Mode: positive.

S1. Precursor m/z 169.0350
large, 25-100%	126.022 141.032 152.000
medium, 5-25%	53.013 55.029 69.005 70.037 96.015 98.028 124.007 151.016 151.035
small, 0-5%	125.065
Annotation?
Small ions: 55.029 C2H3N2+, 53.013 C2HN2+. RT = 22 s

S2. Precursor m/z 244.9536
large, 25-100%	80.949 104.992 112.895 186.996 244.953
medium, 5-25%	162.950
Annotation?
Reads as inorganic or metal-containing ion. RT = 23 s

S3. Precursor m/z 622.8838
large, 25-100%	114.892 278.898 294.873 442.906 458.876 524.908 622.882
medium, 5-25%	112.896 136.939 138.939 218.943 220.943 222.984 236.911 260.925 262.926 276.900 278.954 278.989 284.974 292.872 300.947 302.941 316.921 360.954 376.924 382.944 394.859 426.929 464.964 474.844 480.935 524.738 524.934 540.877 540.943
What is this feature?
Reads as inorganic or metal-containing ion. RT = 25 s

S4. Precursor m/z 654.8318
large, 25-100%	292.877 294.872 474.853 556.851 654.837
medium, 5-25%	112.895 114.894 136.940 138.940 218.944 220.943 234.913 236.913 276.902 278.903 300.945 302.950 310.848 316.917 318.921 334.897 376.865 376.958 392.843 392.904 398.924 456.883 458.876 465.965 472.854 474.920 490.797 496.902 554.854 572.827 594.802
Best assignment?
Reads as inorganic or metal-containing ion. RT = 26 s

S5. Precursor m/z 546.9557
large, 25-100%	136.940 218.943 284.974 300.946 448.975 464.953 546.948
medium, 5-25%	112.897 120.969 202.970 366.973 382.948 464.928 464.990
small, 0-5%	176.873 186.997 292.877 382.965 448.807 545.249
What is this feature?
Reads as inorganic or metal-containing ion. RT = 29 s

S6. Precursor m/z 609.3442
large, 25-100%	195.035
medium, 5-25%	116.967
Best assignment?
Ion formula probably C27H54NaO13+. This ion alone may not settle the call. RT = 34 s

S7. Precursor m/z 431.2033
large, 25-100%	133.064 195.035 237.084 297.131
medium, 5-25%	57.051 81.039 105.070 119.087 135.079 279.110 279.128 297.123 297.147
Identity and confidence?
The ion is C24H31O7+. This scan alone may not settle the call. RT = 35 s

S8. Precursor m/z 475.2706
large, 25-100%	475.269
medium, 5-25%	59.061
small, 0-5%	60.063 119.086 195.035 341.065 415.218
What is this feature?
Small ions: 119.086 C9H11+, 59.061 C2H7N2+. RT = 38 s

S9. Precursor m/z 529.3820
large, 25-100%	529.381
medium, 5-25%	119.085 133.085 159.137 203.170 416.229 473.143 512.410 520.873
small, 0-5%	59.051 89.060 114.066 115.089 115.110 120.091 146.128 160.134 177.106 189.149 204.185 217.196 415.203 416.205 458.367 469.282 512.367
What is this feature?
Small ions: 160.134 C8H18NO2+, 146.128 C6H16N3O+, 89.060 C4H9O2+. RT = 49 s

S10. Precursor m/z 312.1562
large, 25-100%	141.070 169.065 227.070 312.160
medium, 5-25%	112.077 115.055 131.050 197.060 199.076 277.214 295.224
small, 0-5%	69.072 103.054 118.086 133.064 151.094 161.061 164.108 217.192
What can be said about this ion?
Assigned ions: 227.070 C14H11O3+, 169.065 C12H9O+. Likely Piperettine, O=C(C=CC=CC=Cc1ccc2c(c1)OCO2)N1CCCCC1 (C19H21NO3, [M+H]+). Class: Benzodioxoles. RT = 51 s.
Possible structures for C19H21NO3 [M+H]+ (probability): 0.71 Piperettine, O=C(C=CC=CC=Cc1ccc2c(c1)OCO2)N1CCCCC1; 0.29 other

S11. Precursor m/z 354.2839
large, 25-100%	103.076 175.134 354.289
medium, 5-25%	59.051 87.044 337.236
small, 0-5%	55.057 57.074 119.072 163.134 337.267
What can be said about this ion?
Small ions: 103.076 C5H11O2+, 87.044 C4H7O2+. RT = 53 s

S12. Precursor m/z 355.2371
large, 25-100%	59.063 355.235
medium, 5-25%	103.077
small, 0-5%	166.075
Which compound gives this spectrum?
Ion formula probably C22H31N2O2+. This ion alone may not settle the call. RT = 81 s

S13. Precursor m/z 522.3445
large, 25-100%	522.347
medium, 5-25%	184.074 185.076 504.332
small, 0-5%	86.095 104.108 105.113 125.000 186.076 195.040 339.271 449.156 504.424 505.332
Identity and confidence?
A weak lead: LPC 18:2, C26H50NO7P, [M+H]+. The selected precursor is its M+2 isotope peak. RT = 82 s

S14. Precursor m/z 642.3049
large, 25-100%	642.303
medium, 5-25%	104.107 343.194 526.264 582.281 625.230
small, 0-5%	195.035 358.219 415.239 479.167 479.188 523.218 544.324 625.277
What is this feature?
Tentatively Benzyl butyl phthalate, CCCCOC(=O)c1ccccc1C(=O)OCc1ccccc1 or a related isomer (C19H20O4, [2M+NH4]+). This ion alone may not settle the call. RT = 83 s

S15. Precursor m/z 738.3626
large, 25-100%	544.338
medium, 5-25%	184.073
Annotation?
Tentative formulas, best first: C44H52NO9+, score 0.11. RT = 86 s

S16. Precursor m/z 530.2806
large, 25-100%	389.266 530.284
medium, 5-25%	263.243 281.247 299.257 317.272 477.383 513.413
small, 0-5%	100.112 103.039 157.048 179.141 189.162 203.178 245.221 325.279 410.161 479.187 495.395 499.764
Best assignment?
Precursor loses C2H8NO4P to 389.266. Small ions: 100.112 C6H14N+. RT = 87 s

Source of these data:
Species: Homo sapiens
Study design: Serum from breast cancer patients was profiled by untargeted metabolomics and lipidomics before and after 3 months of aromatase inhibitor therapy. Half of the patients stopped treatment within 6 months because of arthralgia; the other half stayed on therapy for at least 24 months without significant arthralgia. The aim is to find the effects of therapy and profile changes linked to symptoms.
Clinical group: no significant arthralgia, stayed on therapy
Treatment: before aromatase inhibitor therapy
Time: baseline
Method: positive mode
Material: serum
Title: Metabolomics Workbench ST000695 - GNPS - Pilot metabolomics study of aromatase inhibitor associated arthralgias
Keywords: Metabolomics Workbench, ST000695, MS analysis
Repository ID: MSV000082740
